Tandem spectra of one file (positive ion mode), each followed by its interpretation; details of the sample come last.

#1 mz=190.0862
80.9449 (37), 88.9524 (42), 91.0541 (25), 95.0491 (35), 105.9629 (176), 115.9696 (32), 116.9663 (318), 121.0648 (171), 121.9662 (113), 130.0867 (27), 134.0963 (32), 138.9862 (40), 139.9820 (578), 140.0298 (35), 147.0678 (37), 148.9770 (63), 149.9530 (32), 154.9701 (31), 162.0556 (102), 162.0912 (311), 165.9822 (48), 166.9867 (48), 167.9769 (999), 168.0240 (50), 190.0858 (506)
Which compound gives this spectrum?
Tentative composition C11H12NO2+. A better scan would help confirm this. Some main peaks are unassigned, so the spectrum may be mixed. RT 3.1 min.

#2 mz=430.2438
60.9276 (65), 70.0655 (224, C4H8N+), 81.0702 (83, C6H9+), 86.0966 (252, C5H12N+), 102.0907 (58, C5H12NO+), 115.0390 (54, C5H7O3+), 123.1163 (203, C9H15+), 126.1101 (52), 159.0656 (255, C7H11O4+), 216.1232 (999, C10H18NO4+), 245.2382 (63), 430.2421 (370, C21H36NO8+ precursor)
Which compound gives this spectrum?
Tentative composition C21H36NO8+. (p = 0.58). RT 3.1 min.
Structure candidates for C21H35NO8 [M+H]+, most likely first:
- CC1(C)CC(OC(=O)CCCC(=O)O)CC(C)(C)N1CCOC(=O)CCCC(=O)O (in silico): 0.14
- something else: 0.86

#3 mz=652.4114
53.9984 (17), 87.0441 (158, C4H7O2+), 89.0597 (999, C4H9O2+), 131.0697 (33), 133.0859 (603, C6H13O3+), 140.0685 (31), 177.1117 (51, C8H17O4+), 319.2142 (23), 326.8449 (25)
Identity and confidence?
[M+NH4]+ of C28H58O15, probably HO-PEG14-OH, OCCOCCOCCOCCOCCOCCOCCOCCOCCOCCOCCOCCOCCOCCO. Class: Organooxygen compounds. (p = 0.86). RT 3.1 min.
Structure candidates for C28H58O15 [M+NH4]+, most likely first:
- HO-PEG14-OH, OCCOCCOCCOCCOCCOCCOCCOCCOCCOCCOCCOCCOCCOCCO: 0.86
- something else: 0.14

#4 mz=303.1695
96.0808 (19), 120.0806 (16), 124.0756 (223, C7H10NO+), 136.1122 (13), 138.0912 (38), 166.0861 (13), 180.1018 (999, C10H14NO2+), 181.1052 (64), 243.1488 (71, C15H19N2O+ (C2H4O2 lost)), 303.1687 (103, C17H23N2O3+ precursor)
What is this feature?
Tentative composition C17H23N2O3+. (p = 0.53). RT 3.2 min.

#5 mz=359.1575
86.0965 (196, C5H12N+), 87.0997 (17), 89.0600 (11), 120.0809 (14), 126.0913 (47, C7H12NO+), 127.0947 (9), 146.0574 (36, C7H9NNaO+), 199.1800 (98), 200.1832 (19), 203.0546 (12), 204.0630 (420, C9H11NNaO3+), 205.0661 (12), 206.0428 (100, C8H9NNaO4+), 221.0659 (21), 227.1758 (34), 327.1301 (19, C16H20N2NaO4+ (CH4O lost)), 359.1575 (999, C17H24N2NaO5+ precursor)
What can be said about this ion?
Likely formula C17H24N2O5 ([M+Na]+, ion C17H24N2NaO5+). (p = 0.77). RT 3.2 min.

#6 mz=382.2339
70.0654 (11), 122.0602 (36), 124.0755 (57, C7H10NO+), 136.0756 (17), 162.0913 (11), 164.0705 (539, C9H10NO2+), 165.0739 (33), 180.1019 (191, C10H14NO2+), 182.0811 (999, C9H12NO3+), 183.0842 (44), 236.0585 (11), 254.0696 (31), 260.0573 (11), 301.1536 (96, C17H21N2O3+ (C2H11NO2 lost)), 303.1697 (11), 359.1288 (33)
Best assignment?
Tentative composition C19H32N3O5+. This ion alone may not settle the call. (p = 0.66). RT 3.2 min.

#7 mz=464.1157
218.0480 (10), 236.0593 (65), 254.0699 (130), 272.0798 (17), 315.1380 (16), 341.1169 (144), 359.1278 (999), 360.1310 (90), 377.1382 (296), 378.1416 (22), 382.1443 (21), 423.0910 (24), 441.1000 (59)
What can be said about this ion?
Candidate ion formulas, none certain: C17H26N3O8S2+, score 0.14. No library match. RT 3.2 min.

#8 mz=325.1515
81.0700 (16), 83.0491 (20), 108.0439 (10), 123.0798 (12), 146.0575 (207, C7H9NNaO+), 147.0616 (10), 168.0768 (13), 170.0926 (62), 184.0729 (51, C10H11NNaO+), 202.0837 (999, C10H13NNaO2+), 203.0866 (55), 281.1619 (49, C16H22N2NaO+ (CO2 lost)), 289.1791 (12), 325.1516 (106, C17H22N2NaO3+ precursor)
Best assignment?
Likely formula C17H22N2O3 ([M+Na]+, ion C17H22N2NaO3+). (p = 0.72). RT 3.2 min.

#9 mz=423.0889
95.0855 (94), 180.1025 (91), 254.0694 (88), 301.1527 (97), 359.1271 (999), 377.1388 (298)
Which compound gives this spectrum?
Fragments with one fitting formula: 95.0855 C7H11+. Candidate ion formulas, none certain: C15H23N2O8S2+, score 0.44. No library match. RT 3.2 min.

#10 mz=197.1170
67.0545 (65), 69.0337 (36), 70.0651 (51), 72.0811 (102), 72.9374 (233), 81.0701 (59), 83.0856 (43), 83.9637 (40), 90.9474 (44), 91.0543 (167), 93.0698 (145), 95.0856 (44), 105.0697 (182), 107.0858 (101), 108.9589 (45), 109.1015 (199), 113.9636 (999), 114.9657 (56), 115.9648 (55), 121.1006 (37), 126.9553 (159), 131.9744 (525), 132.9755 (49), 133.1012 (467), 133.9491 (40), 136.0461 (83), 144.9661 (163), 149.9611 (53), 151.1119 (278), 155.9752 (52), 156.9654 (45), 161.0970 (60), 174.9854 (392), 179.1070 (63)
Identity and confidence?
Likely formula C11H16O3 ([M+H]+, ion C11H17O3+). Some main peaks are unassigned, so the spectrum may be mixed. RT 3.2 min.

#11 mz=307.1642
69.0701 (23), 81.0700 (117, C6H9+), 93.0697 (29), 95.0487 (29), 95.0854 (34), 117.0694 (30), 124.0756 (878, C7H10NO+), 125.0791 (51), 126.0914 (96, C7H12NO+), 136.0755 (147, C8H10NO+), 138.0915 (174, C8H12NO+), 139.0961 (26), 152.0703 (32), 164.0705 (999, C9H10NO2+), 165.0738 (29), 166.0862 (387, C9H12NO2+), 167.0895 (121), 180.1012 (189, C10H14NO2+), 181.1059 (310), 182.0813 (382, C9H12NO3+), 182.1067 (43), 183.1098 (30), 184.0965 (170, C9H14NO3+), 191.1183 (177, C11H15N2O+), 289.1524 (52), 289.1806 (53)
Annotation?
Tentative composition C16H23N2O4+. A better scan would help confirm this. (p = 0.70). RT 3.2 min.

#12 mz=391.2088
57.0704 (66, C4H9+), 65.9670 (15), 69.0699 (16), 71.0857 (142, C5H11+), 81.0699 (30), 86.0964 (96), 123.0551 (38), 127.0609 (17), 140.1377 (16), 149.0234 (999, C8H5O3+), 167.0335 (74, C8H7O4+), 199.1803 (41), 231.1382 (18), 291.1952 (20)
Annotation?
Tentative composition C20H32NaO6+. This ion alone may not settle the call. (p = 0.79). RT 3.3 min.

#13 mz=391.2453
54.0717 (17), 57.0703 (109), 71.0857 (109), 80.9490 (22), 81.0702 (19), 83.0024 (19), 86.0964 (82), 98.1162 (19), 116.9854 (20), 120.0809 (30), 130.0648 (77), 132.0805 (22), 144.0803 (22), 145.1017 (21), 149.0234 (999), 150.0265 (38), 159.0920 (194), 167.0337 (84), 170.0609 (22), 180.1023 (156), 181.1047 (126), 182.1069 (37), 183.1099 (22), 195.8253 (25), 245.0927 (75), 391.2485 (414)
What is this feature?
Fragments with one fitting formula: 159.0920 C10H11N2+, 130.0648 C9H8N+, 86.0964 C5H12N+, 71.0857 C5H11+, 57.0703 C4H9+. No confident formula. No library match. RT 3.3 min.

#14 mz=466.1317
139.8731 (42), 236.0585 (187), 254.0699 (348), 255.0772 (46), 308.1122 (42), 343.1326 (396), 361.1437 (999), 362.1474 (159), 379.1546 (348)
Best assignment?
Candidate ion formulas, none certain: C25H24NO6S+, score 0.44. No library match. RT 3.3 min.

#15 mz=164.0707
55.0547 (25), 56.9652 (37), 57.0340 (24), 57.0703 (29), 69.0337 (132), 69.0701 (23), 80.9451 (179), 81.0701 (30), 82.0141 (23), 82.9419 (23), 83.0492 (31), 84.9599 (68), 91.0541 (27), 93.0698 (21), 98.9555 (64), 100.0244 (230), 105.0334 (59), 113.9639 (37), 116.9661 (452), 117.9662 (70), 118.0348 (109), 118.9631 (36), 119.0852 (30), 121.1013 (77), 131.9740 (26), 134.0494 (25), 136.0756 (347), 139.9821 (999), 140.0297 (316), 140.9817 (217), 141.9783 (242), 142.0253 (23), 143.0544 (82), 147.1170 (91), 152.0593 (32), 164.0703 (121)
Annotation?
Tentative composition C9H10NO2+. This ion alone may not settle the call. Some main peaks are unassigned, so the spectrum may be mixed. RT 3.4 min.

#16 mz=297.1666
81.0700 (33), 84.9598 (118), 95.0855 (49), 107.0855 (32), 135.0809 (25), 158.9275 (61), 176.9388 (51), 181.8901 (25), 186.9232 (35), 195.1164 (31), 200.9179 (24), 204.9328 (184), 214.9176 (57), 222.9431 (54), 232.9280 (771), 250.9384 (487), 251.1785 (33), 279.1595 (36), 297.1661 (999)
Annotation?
Composition C14H26NaO5+; not identified further. This ion alone may not settle the call. Some main peaks are unassigned, so the spectrum may be mixed. RT 3.4 min.

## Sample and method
Organism or sample type: Mus musculus
MS platform: Q Exactive
Preparation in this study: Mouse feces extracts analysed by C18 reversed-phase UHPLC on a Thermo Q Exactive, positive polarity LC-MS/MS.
Run details: medium: high-fat diet; genotype: Fpr1 knockout; material: feces
Project: SEED - Fpr1
